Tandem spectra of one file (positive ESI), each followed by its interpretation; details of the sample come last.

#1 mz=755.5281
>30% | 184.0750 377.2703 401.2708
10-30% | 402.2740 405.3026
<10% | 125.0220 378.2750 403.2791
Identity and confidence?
Tentatively the lipid SM 36:5;O4 (C41H75N2O8P, [M+H]+). Confidence 0.51. Retention time: 535 s.

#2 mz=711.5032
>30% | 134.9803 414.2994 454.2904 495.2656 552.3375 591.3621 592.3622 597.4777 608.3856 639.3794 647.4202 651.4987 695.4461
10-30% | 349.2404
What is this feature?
Ion formula probably C37H73N2NaO7P+. This ion alone may not settle the call. Confidence 0.54. Retention time: 824 s.
Peak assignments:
  552.3375 C28H52NNaO6P+
  454.2904 C21H45NO7P+

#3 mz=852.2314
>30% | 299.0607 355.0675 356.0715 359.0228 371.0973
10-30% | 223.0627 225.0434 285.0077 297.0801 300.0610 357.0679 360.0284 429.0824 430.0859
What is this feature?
Reads as siloxane background ion. Confidence 0.95. Retention time: 861 s.

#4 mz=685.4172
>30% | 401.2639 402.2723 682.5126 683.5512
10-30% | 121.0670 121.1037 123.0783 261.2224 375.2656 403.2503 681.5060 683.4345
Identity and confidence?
Ion formula probably C42H63KO3P+. This ion alone may not settle the call. Retention time: 893 s.

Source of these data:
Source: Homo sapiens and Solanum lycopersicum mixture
Acquired on: maXis
Serum percent: 0
Material: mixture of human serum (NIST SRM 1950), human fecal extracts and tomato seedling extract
Extract: 70/30 methanol/water, SPE Oasis HLB
Project: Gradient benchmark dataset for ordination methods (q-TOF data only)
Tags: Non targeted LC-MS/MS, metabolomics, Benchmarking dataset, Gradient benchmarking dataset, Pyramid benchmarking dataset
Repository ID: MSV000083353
